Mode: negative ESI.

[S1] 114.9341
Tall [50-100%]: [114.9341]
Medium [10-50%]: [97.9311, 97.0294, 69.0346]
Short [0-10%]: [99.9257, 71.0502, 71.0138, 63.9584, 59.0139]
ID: No confident formula. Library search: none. The spectrum may be mixed. Retention 84 s. CE 33.

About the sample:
Mass spectrometer: Thermo Orbitrap Exploris 120
Sample: run type: pooled QC; material: Colon; chromatography: HILIC; ACQUITY UPLC BEH Amide (150 x 2.1 mm, 1.7 μm)
Dataset: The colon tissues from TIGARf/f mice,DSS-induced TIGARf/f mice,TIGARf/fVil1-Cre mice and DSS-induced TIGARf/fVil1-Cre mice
